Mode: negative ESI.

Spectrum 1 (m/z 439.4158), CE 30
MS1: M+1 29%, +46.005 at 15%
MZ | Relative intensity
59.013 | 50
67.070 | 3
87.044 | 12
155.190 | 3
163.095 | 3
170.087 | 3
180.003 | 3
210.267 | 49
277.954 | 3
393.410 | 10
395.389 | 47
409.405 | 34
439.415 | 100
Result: The ion is C28H55O3-. Retention 1186 s.

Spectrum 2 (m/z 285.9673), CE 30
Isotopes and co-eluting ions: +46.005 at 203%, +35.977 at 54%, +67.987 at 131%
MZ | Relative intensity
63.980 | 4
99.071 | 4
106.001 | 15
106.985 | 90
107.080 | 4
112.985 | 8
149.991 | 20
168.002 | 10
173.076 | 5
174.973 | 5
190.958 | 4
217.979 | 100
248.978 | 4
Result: Reads as inorganic or metal-containing ion. Confidence 0.80. Retention 1215 s.

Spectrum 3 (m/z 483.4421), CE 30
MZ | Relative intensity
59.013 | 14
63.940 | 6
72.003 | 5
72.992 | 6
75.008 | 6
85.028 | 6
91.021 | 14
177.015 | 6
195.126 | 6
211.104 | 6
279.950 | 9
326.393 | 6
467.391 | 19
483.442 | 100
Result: Tentative composition C30H59O4-. The spectrum may be mixed. Retention 1214 s.

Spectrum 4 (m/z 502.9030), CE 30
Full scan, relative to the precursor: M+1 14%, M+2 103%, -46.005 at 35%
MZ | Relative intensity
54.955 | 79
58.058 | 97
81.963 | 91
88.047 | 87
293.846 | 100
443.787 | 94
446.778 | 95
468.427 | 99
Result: Reads as inorganic or metal-containing ion. Confidence 0.65. Retention 1212 s.

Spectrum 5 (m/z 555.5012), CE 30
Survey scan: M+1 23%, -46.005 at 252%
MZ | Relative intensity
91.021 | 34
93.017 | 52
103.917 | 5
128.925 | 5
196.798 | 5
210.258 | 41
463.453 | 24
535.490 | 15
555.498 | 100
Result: Tentative composition C34H67O5-. Another ion of the same compound would help confirm this. Much of the strong signal is not assigned to this ion. Retention 1206 s.

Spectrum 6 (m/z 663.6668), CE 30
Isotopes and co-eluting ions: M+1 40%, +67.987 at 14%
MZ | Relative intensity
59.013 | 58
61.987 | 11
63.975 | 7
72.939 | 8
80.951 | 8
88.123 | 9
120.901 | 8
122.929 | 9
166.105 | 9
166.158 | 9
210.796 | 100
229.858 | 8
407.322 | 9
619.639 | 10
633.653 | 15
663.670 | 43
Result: Reads as inorganic or metal-containing ion. Confidence 0.65. Retention 1211 s.

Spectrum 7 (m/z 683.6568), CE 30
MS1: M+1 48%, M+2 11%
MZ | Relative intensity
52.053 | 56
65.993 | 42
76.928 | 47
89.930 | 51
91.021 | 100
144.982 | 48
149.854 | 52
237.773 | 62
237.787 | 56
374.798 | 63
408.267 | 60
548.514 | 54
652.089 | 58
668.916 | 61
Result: Reads as inorganic or metal-containing ion. Confidence 0.65. Retention 1188 s.

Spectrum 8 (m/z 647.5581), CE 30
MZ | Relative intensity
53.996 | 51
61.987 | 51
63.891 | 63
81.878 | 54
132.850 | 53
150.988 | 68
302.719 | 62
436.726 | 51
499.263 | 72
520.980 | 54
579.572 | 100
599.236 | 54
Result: Reads as inorganic or metal-containing ion. Confidence 0.65. The spectrum may be mixed. Retention 1206 s.

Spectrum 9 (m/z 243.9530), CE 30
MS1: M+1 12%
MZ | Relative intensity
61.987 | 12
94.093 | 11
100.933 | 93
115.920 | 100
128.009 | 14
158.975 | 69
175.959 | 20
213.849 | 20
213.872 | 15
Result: Reads as inorganic or metal-containing ion. Confidence 0.80. Retention 1200 s.

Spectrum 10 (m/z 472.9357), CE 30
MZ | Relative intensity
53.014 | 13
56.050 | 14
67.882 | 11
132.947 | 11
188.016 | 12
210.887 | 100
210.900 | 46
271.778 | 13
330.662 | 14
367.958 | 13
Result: Reads as inorganic or metal-containing ion. Confidence 0.65. The spectrum may be mixed. Retention 1198 s.

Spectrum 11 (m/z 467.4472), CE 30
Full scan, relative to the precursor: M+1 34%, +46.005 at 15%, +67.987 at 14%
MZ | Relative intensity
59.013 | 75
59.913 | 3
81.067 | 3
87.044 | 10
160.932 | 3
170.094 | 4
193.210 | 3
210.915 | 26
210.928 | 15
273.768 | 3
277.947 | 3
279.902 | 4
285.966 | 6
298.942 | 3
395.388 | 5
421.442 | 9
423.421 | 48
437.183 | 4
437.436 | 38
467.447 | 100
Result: The ion is C30H59O3-. Retention 1219 s.

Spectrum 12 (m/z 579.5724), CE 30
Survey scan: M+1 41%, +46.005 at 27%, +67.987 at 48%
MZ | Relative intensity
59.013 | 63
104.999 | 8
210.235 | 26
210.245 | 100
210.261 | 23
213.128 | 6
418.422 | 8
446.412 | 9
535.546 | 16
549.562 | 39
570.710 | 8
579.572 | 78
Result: Tentative composition C38H75O3-. A better scan would help confirm this. Retention 1196 s.

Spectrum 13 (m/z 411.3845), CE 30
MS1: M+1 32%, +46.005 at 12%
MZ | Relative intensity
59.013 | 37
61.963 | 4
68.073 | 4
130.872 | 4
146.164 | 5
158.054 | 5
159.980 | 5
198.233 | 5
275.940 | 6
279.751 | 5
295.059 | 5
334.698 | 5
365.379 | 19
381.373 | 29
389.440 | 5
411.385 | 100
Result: Precursor loses CH2O to 381.373, CH2O2 to 365.379. Retention 1216 s.

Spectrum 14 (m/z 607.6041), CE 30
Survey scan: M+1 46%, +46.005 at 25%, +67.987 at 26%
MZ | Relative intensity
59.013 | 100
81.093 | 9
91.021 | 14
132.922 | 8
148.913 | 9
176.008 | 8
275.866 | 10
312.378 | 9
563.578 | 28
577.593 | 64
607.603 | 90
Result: Tentative composition C40H79O3-. Retention 1190 s.

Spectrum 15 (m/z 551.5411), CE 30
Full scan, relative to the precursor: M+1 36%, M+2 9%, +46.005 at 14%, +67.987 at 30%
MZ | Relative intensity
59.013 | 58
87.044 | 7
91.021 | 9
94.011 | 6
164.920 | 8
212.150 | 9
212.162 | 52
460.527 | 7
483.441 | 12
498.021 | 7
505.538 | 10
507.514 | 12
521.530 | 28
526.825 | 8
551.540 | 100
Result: Tentative composition C36H71O3-. Retention 1197 s.

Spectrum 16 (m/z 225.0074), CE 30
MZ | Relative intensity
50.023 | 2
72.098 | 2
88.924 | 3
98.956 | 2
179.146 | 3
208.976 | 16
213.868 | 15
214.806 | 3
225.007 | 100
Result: Reads as inorganic or metal-containing ion. Confidence 0.65. Retention 1189 s.

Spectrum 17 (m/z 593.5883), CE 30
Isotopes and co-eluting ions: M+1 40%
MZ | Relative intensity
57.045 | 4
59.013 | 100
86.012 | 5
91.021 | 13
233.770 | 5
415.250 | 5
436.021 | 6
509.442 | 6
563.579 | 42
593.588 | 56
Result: Tentative composition C39H77O3-. Retention 1194 s.

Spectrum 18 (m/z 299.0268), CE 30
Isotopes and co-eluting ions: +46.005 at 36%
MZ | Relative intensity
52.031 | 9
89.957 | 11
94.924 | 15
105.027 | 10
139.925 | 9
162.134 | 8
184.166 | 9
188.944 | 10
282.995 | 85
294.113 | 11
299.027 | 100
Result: Candidate ion formulas, none certain: C9H7N4O8- (24% of fragment height). Retention 1221 s.

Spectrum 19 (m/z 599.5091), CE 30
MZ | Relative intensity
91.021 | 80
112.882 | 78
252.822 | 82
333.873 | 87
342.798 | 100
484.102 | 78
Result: Reads as inorganic or metal-containing ion. Confidence 0.65. The spectrum may be mixed. Retention 1197 s.

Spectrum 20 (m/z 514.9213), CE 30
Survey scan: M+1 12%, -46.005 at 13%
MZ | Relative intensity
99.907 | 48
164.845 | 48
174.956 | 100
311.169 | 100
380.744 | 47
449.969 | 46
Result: Reads as inorganic or metal-containing ion. Confidence 0.65. Retention 1206 s.

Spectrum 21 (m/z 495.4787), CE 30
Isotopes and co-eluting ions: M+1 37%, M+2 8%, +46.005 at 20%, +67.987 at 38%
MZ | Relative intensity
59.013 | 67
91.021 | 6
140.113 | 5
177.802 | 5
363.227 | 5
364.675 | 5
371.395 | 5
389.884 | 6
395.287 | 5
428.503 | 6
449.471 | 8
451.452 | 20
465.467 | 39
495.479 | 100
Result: Precursor loses CH2O to 465.467, CH2O2 to 449.471. Retention 1218 s.

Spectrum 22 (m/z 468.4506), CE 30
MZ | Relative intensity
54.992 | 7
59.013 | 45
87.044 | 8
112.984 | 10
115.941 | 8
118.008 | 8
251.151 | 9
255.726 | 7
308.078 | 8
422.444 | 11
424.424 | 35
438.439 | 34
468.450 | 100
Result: The ion is C30H59O3-. What was isolated is the M+1 isotope of that ion. The spectrum may be mixed. Retention 1219 s.

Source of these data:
Acquired on: Thermo Q Exactive HF-X Orbitrap
Preparation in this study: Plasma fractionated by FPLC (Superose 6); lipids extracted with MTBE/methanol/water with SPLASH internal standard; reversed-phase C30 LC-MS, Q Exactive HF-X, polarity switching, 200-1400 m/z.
This injection: method: reversed phase C30, polarity switching; run type: pooled QC; sec fraction: QC Pool; material: Blood (plasma); chromatography: Reversed phase; Thermo Accucore C30 (150 x 2.1 mm, 2.6 µm)
Data set: Lipidomics characterization from plasma VLDL fractions isolated from human PNPLA3 wild type and human PNPLA3(I148M) knock in mice.
